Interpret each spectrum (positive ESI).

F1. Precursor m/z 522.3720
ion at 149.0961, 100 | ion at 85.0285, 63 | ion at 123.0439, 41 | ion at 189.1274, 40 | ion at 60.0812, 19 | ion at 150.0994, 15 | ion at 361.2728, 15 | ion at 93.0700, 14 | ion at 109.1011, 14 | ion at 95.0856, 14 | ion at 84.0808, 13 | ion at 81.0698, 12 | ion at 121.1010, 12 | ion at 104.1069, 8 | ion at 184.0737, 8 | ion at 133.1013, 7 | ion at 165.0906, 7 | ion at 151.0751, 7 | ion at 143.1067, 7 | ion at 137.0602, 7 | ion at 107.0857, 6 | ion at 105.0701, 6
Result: Low-mass fragments fit 133.1013 C10H13+, 121.1010 C9H13+, 109.1011 C8H13+, 107.0857 C8H11+, 105.0701 C8H9+, 104.1069 C5H14NO+, 95.0856 C7H11+, 93.0700 C7H9+, 85.0285 C4H5O2+, 84.0808 C5H10N+, 81.0698 C6H9+, 60.0812 C3H10N+. Often a marker: 85.0285 (the acylcarnitine marker); isomers are possible. Ranked ion formulas (unconfirmed): C29H52N3O3S+ (score 0.14, explains 100%). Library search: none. It comes off at 4.9 min.

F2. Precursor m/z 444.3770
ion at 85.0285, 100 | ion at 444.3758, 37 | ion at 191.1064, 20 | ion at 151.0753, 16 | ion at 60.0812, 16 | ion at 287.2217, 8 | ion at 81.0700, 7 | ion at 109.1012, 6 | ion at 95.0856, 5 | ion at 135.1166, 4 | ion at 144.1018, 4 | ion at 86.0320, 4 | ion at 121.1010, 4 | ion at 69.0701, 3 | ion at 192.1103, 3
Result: Low-mass fragments fit 109.1012 C8H13+, 85.0285 C4H5O2+, 81.0700 C6H9+, 60.0812 C3H10N+. Often a marker: 85.0285 (the acylcarnitine marker); isomers are possible. No confident formula. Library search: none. It comes off at 4.8 min.

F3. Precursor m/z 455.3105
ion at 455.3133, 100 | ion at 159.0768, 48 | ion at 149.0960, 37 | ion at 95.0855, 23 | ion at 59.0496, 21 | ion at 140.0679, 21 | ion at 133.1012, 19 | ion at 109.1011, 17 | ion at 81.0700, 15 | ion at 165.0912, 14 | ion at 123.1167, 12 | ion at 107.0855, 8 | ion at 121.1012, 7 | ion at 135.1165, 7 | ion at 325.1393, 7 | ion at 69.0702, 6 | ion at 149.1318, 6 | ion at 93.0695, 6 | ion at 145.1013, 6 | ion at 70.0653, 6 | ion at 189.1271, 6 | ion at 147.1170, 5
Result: Low-mass fragments fit 149.1318 C11H17+, 147.1170 C11H15+, 145.1013 C11H13+, 135.1165 C10H15+, 133.1012 C10H13+, 123.1167 C9H15+, 121.1012 C9H13+, 109.1011 C8H13+, 107.0855 C8H11+, 95.0855 C7H11+, 93.0695 C7H9+, 81.0700 C6H9+, 70.0653 C4H8N+, 69.0702 C5H9+, 59.0496 C3H7O+. Ranked ion formulas (unconfirmed): C24H43N2O6+ (score 0.25, explains 90%). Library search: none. It comes off at 4.9 min.

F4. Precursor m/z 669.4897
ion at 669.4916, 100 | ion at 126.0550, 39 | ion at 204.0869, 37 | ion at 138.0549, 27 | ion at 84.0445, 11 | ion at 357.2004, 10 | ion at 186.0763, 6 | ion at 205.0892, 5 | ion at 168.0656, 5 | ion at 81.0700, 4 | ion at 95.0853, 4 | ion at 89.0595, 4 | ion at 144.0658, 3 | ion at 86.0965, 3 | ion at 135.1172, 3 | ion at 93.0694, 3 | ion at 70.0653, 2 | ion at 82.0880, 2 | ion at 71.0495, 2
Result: Composition C36H70NaO9+; not identified further. This ion alone may not settle the call. Some main peaks are unassigned, so the spectrum may be mixed. It comes off at 4.9 min.

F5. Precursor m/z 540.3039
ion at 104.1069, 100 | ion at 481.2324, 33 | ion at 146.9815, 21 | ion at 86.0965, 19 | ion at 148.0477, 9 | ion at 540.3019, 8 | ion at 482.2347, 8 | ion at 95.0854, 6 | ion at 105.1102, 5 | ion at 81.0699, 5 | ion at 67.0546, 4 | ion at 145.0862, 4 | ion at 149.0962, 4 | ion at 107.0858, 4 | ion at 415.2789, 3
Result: Likely formula C26H48NO7P ([M+Na]+, ion C26H48NNaO7P+). Likely class: Glycerophospholipids. It comes off at 4.9 min.
Fragment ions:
  67.0546 = C5H7+
  81.0699 = C6H9+
  86.0965 = C5H12N+
  95.0854 = C7H11+
  104.1069 = C5H14NO+
  145.0862 = C7H13O3+
  146.9815 = C2H5NaO4P+
  149.0962 = C10H13O+
  481.2324 = C23H39NaO7P+
  540.3019 = C26H48NNaO7P+ (precursor)

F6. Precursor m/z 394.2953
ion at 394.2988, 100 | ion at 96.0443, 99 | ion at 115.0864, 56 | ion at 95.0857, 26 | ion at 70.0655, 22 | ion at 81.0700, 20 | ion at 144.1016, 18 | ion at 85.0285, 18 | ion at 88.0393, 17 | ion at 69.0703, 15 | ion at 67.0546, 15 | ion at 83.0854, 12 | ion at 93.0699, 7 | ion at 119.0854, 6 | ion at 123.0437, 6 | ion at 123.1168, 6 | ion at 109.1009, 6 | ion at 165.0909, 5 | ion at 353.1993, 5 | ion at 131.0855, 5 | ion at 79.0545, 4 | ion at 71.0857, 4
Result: Low-mass fragments fit 123.1168 C9H15+, 119.0854 C9H11+, 115.0864 C5H11N2O+, 109.1009 C8H13+, 95.0857 C7H11+, 93.0699 C7H9+, 88.0393 C3H6NO2+, 85.0285 C4H5O2+, 83.0854 C6H11+, 81.0700 C6H9+, 70.0655 C4H8N+, 69.0703 C5H9+, 67.0546 C5H7+. Often a marker: 70.0655 (proline immonium); isomers are possible. No confident formula. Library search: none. It comes off at 4.9 min.

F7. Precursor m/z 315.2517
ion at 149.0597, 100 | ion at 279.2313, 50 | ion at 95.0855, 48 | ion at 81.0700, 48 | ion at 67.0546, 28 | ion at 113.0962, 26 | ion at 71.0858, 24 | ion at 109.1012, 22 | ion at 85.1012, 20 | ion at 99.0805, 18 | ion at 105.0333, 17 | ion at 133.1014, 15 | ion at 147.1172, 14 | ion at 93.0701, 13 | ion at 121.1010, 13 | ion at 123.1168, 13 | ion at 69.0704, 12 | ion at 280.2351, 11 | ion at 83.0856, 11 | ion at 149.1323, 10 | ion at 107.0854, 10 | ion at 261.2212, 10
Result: Likely formula C18H34O4 ([M+H]+, ion C18H35O4+). Likely class: Fatty Acyls. It comes off at 4.8 min.
Fragment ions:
  67.0546 = C5H7+
  69.0704 = C5H9+
  71.0858 = C5H11+
  81.0700 = C6H9+
  83.0856 = C6H11+
  85.1012 = C6H13+
  93.0701 = C7H9+
  95.0855 = C7H11+
  99.0805 = C6H11O+
  105.0333 = C7H5O+
  107.0854 = C8H11+
  109.1012 = C8H13+
  113.0962 = C7H13O+
  121.1010 = C9H13+
  123.1168 = C9H15+
  133.1014 = C10H13+
  147.1172 = C11H15+
  149.1323 = C11H17+
  261.2212 = C18H29O+
  279.2313 = C18H31O2+

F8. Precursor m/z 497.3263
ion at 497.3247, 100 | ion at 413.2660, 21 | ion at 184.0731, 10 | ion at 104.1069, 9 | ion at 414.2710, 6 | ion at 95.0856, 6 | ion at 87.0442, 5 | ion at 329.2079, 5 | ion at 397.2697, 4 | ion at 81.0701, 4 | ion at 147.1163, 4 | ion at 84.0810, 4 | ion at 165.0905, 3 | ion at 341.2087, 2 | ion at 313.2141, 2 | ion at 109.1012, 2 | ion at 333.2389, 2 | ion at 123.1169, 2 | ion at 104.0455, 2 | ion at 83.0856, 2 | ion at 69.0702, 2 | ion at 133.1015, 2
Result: Low-mass fragments fit 147.1163 C11H15+, 133.1015 C10H13+, 123.1169 C9H15+, 109.1012 C8H13+, 104.1069 C5H14NO+, 95.0856 C7H11+, 87.0442 C4H7O2+, 84.0810 C5H10N+, 83.0856 C6H11+, 81.0701 C6H9+, 69.0702 C5H9+. Often a marker: 104.1069 (choline), 84.0810 (lysine or pipecolate immonium); isomers are possible. No confident formula. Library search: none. It comes off at 4.9 min.

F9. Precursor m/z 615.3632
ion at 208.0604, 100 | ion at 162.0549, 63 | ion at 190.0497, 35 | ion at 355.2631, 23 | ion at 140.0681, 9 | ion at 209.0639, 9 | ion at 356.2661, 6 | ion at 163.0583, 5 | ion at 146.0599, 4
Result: Tentative composition C34H51N2O8+. Likely class: Steroids and steroid derivatives. It comes off at 4.8 min.
Fragment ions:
  162.0549 = C9H8NO2+
  190.0497 = C10H8NO3+
  208.0604 = C10H10NO4+
  355.2631 = C24H35O2+

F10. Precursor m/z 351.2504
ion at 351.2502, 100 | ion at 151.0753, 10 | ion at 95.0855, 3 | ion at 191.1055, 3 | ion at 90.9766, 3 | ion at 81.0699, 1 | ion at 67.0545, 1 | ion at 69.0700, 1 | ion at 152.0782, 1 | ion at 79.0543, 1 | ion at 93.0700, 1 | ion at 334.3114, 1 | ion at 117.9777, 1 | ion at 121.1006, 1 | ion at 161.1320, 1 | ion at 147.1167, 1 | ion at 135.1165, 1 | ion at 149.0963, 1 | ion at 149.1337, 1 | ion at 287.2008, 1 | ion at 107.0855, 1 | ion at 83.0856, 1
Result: Tentative composition C21H35O4+. This scan alone may not settle the call. It comes off at 4.9 min.
Fragment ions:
  67.0545 = C5H7+
  69.0700 = C5H9+
  79.0543 = C6H7+
  81.0699 = C6H9+
  83.0856 = C6H11+
  93.0700 = C7H9+
  95.0855 = C7H11+
  107.0855 = C8H11+
  121.1006 = C9H13+
  135.1165 = C10H15+
  147.1167 = C11H15+
  149.0963 = C10H13O+
  151.0753 = C9H11O2+
  161.1320 = C12H17+
  191.1055 = C12H15O2+
  287.2008 = C19H27O2+
  351.2502 = C21H35O4+ (precursor)

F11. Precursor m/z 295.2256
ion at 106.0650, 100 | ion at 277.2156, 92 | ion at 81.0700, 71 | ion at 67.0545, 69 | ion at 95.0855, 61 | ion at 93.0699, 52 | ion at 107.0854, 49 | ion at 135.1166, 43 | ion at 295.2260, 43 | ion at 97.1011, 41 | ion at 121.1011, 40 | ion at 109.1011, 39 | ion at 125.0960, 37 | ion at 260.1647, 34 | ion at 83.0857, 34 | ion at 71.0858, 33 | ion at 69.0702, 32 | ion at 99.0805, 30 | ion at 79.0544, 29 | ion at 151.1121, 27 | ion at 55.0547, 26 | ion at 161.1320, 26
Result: Composition C18H31O3+; not identified further. It comes off at 4.9 min.
Fragment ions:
  55.0547 = C4H7+
  67.0545 = C5H7+
  69.0702 = C5H9+
  71.0858 = C5H11+
  79.0544 = C6H7+
  81.0700 = C6H9+
  83.0857 = C6H11+
  93.0699 = C7H9+
  95.0855 = C7H11+
  97.1011 = C7H13+
  99.0805 = C6H11O+
  107.0854 = C8H11+
  109.1011 = C8H13+
  121.1011 = C9H13+
  125.0960 = C8H13O+
  135.1166 = C10H15+
  151.1121 = C10H15O+
  161.1320 = C12H17+
  277.2156 = C18H29O2+
  295.2260 = C18H31O3+ (precursor)

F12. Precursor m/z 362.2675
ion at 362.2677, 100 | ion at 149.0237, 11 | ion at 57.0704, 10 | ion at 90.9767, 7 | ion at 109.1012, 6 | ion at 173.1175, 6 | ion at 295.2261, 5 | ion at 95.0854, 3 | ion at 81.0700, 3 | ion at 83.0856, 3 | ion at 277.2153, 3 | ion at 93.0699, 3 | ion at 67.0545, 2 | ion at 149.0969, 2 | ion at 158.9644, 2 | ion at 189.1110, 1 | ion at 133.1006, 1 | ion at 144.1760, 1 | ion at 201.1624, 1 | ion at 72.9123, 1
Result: Likely formula C20H37NO3 ([M+Na]+, ion C20H37NNaO3+). It comes off at 4.9 min.
Fragment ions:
  57.0704 = C4H9+
  67.0545 = C5H7+
  81.0700 = C6H9+
  83.0856 = C6H11+
  93.0699 = C7H9+
  95.0854 = C7H11+
  109.1012 = C8H13+
  133.1006 = C10H13+
  149.0969 = C10H13O+
  173.1175 = C9H17O3+
  295.2261 = C18H31O3+
  362.2677 = C20H37NNaO3+ (precursor)

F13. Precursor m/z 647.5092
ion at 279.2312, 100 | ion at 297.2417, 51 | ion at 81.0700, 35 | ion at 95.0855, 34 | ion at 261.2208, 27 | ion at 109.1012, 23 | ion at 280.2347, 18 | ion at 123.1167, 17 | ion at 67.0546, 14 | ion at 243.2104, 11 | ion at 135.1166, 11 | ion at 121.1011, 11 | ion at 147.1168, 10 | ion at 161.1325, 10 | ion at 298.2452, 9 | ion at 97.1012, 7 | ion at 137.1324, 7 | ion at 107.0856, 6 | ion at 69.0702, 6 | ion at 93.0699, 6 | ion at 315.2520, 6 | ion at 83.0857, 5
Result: Tentative composition C36H71O9+. This ion alone may not settle the call. It comes off at 4.9 min.
Fragment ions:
  67.0546 = C5H7+
  69.0702 = C5H9+
  81.0700 = C6H9+
  83.0857 = C6H11+
  93.0699 = C7H9+
  95.0855 = C7H11+
  97.1012 = C7H13+
  107.0856 = C8H11+
  109.1012 = C8H13+
  121.1011 = C9H13+
  123.1167 = C9H15+
  135.1166 = C10H15+
  137.1324 = C10H17+
  147.1168 = C11H15+
  161.1325 = C12H17+
  243.2104 = C18H27+
  261.2208 = C18H29O+
  279.2312 = C18H31O2+
  297.2417 = C18H33O3+
  315.2520 = C18H35O4+

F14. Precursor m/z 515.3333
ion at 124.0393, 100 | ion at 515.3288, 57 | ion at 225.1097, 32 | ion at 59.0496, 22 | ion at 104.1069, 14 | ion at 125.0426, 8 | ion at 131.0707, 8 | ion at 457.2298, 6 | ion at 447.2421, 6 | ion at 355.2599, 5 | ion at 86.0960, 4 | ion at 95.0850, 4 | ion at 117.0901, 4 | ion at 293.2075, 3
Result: Low-mass fragments fit 131.0707 C6H11O3+, 104.1069 C5H14NO+, 59.0496 C3H7O+. No confident formula. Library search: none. It comes off at 4.9 min.

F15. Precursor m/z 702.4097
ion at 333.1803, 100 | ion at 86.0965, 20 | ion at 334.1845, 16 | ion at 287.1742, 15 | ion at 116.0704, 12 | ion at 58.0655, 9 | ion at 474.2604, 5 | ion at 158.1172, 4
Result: Low-mass fragments fit 116.0704 C5H10NO2+, 86.0965 C5H12N+, 58.0655 C3H8N+. Often a marker: 86.0965 (leucine or isoleucine immonium); isomers are possible. No confident formula. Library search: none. It comes off at 4.8 min.

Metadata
Organism: Mus musculus
MS platform: Q Exactive
Preparation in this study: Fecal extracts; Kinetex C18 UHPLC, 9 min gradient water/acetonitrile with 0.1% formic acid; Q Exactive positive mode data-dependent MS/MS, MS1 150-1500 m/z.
Strain: C57BL/6N
Method: C18 UHPLC, Q Exactive, positive mode
Material: feces
Project: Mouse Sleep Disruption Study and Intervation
Keywords: Sleep Disruption
MassIVE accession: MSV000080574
